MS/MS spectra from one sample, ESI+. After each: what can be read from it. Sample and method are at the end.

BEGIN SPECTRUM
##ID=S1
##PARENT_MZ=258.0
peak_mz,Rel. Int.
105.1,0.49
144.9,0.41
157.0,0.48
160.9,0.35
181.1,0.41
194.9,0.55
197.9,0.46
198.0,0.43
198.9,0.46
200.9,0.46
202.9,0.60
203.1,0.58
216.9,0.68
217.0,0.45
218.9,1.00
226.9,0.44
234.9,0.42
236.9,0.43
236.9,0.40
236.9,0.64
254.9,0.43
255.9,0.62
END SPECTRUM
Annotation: Likely inorganic or metal-containing ion. Estimated probability 0.65. Retention 13.6 min.

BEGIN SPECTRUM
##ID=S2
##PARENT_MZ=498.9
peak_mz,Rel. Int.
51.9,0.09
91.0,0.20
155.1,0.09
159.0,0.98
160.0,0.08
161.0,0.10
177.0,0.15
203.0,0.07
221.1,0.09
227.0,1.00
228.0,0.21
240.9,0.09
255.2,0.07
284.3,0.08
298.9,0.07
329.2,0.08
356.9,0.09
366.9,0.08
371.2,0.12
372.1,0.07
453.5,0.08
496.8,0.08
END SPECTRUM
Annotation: Likely inorganic or metal-containing ion. Estimated probability 0.65. Retention 11.8 min.

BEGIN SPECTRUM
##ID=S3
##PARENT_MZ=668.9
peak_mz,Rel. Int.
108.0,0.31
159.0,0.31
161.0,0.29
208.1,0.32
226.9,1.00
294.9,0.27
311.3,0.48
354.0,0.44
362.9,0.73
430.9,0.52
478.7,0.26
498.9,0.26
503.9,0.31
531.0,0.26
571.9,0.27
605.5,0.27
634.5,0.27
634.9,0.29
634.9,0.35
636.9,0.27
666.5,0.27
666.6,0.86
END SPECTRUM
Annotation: Likely inorganic or metal-containing ion. Estimated probability 0.65. Retention 11.3 min.

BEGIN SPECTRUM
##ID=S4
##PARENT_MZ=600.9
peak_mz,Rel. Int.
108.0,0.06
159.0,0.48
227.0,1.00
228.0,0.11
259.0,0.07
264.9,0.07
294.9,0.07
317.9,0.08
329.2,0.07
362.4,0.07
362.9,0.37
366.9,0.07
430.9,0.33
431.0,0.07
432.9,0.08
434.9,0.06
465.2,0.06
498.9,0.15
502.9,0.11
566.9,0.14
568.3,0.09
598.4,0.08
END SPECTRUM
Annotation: Likely inorganic or metal-containing ion. Estimated probability 0.65. Retention 13.1 min.

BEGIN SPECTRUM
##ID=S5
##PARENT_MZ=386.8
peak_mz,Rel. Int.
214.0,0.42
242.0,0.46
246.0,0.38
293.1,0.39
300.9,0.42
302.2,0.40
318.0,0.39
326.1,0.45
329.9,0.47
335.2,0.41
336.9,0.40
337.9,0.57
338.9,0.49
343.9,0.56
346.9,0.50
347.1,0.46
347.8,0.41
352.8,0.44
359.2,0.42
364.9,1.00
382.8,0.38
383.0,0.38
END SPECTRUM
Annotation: Likely inorganic or metal-containing ion. Estimated probability 0.65. Retention 13.4 min.

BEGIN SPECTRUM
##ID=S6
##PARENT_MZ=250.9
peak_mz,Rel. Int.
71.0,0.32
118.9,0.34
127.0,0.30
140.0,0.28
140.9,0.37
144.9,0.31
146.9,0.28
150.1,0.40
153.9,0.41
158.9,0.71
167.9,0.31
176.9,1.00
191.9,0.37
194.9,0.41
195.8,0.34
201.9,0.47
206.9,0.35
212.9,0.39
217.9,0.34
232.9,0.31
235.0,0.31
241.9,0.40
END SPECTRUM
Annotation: Likely inorganic or metal-containing ion. Estimated probability 0.65. Retention 13.3 min.

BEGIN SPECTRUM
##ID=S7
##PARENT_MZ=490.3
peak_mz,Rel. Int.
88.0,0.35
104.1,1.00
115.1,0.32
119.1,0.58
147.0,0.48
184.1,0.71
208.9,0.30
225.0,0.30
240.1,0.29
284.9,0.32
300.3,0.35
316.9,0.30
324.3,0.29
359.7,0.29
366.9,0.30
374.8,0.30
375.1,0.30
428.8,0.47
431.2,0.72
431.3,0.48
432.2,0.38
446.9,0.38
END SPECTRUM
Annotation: Best ion formula, uncertain: C22H46NNaO7P+. This ion alone may not settle the call. Retention 5.6 min.

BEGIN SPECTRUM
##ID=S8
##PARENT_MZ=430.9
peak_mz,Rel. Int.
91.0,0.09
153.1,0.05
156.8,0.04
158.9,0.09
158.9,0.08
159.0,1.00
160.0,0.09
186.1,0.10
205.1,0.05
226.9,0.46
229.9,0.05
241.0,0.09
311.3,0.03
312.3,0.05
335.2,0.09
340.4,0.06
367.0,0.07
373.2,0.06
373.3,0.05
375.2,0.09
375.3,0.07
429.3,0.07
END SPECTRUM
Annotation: Likely inorganic or metal-containing ion. Estimated probability 0.80. Retention 11.9 min.

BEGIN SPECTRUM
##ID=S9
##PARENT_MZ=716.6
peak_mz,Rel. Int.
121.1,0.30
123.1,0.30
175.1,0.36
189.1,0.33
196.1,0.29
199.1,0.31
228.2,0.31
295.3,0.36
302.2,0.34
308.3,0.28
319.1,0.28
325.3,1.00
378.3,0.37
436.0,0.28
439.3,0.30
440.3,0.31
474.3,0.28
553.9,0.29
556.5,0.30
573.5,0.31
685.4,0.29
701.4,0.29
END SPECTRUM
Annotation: Best ion formula, uncertain: C40H79NO7P+. A better scan would help confirm this. Retention 7.1 min.

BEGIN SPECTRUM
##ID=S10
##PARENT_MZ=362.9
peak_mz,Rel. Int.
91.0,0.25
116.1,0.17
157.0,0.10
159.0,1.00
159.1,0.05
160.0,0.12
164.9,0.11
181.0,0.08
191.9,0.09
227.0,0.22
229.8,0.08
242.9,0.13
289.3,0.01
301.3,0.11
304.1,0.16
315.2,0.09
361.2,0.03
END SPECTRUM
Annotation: Likely inorganic or metal-containing ion. Estimated probability 0.65. Retention 13.1 min.

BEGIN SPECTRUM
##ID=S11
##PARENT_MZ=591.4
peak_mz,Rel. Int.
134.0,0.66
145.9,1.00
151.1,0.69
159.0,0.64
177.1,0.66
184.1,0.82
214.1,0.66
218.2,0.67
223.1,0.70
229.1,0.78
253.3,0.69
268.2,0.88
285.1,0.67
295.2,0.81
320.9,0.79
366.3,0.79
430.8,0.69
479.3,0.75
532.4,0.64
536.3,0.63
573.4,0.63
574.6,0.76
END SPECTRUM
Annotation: Best ion formula, uncertain: C34H55O8+. A better scan would help confirm this. Retention 9.3 min.

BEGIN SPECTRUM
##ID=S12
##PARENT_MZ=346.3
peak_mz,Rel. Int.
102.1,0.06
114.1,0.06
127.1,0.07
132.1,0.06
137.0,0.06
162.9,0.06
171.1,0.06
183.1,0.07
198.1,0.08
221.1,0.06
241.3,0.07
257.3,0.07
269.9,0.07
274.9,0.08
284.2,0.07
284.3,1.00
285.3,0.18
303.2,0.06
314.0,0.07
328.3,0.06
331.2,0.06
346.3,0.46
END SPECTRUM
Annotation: Best ion formula, uncertain: C20H44NO3+. A better scan would help confirm this. Estimated probability 0.53. Retention 4.8 min.

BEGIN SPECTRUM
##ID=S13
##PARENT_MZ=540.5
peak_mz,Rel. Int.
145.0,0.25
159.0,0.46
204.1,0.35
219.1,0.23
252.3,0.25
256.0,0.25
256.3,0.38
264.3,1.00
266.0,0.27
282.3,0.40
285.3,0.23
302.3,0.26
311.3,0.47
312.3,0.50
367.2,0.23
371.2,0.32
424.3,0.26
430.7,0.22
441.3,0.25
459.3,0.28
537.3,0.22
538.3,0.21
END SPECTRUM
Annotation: Best ion formula, uncertain: C34H70NO3+. A better scan would help confirm this. Retention 10.9 min.

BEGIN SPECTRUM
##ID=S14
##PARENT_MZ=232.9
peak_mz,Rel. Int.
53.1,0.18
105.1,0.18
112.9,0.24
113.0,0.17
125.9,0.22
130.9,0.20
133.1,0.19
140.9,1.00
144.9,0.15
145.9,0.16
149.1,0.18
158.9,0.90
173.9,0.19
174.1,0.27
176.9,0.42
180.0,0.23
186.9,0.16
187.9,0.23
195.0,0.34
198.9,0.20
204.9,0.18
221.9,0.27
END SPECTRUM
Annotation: Likely inorganic or metal-containing ion. Estimated probability 0.65. Retention 13.3 min.

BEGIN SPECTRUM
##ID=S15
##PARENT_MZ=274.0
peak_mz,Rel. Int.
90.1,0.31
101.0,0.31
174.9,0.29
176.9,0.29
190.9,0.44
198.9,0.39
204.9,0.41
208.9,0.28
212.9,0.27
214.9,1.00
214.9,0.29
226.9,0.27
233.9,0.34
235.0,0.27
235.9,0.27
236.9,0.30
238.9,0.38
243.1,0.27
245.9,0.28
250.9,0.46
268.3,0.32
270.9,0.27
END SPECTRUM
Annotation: Likely inorganic or metal-containing ion. Estimated probability 0.65. Retention 13.3 min.

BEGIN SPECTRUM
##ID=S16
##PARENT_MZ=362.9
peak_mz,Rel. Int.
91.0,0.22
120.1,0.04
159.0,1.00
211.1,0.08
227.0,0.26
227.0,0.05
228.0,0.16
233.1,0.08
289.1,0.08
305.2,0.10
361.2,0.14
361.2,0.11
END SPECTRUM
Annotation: Likely inorganic or metal-containing ion. Estimated probability 0.80. Retention 12.0 min.

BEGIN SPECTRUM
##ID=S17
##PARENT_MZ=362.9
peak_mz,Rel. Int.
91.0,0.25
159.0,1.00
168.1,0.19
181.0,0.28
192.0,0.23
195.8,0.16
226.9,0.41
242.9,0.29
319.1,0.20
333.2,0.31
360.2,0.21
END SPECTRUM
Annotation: Likely inorganic or metal-containing ion. A better scan would help confirm this. Estimated probability 0.76. Retention 12.6 min.

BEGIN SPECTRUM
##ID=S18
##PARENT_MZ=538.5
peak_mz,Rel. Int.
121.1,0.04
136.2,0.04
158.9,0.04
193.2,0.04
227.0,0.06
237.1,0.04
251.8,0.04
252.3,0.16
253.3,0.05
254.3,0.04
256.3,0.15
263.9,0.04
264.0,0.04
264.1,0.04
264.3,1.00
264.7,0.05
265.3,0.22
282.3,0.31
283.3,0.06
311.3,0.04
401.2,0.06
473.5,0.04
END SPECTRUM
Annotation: Probably Cer 34:1;O2, C34H67NO3, as [M+H]+. Estimated probability 0.73. Retention 10.9 min.

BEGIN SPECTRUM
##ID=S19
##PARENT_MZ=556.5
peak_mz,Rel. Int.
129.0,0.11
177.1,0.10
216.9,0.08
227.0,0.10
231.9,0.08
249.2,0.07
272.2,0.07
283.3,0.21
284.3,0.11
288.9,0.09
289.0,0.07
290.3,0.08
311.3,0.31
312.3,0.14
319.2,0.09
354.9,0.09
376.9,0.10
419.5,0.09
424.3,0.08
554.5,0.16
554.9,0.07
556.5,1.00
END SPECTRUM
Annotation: Best ion formula, uncertain: C34H70NO4+. A better scan would help confirm this. Retention 9.4 min.

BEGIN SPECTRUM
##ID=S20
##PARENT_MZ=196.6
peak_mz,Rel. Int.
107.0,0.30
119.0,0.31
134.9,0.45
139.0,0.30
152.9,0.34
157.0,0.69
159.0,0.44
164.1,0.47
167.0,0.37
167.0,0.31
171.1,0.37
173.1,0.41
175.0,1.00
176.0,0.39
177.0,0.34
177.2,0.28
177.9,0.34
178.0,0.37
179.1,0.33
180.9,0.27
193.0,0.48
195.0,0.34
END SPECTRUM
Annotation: Likely inorganic or metal-containing ion. Estimated probability 0.65. Retention 6.6 min.

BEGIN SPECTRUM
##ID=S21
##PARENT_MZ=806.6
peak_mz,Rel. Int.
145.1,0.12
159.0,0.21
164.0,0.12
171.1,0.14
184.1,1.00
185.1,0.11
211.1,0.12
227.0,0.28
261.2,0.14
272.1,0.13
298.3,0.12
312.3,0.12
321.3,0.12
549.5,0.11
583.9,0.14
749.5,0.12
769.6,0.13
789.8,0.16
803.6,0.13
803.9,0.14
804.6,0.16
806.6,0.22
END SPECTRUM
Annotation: Best ion formula, uncertain: C47H85NO7P+. Retention 10.9 min.

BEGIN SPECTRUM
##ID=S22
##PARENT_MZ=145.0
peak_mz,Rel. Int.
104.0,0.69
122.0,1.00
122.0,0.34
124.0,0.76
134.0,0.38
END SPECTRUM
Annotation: Likely inorganic or metal-containing ion. Estimated probability 0.65. Retention 9.8 min.

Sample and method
Species named by the depositors: Bryozoan and Tunicates
Mass spectrometer: maXis
Study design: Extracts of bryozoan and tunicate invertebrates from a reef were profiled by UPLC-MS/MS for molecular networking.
Preparation in this study: Invertebrate extracts analysed by UPLC-MS/MS on a maXis instrument.
Material: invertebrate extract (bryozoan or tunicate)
Method: UPLC-MS/MS, maXis
Dataset: Moorea Reef Invertebrate Interactions UPLC MS/MS
MassIVE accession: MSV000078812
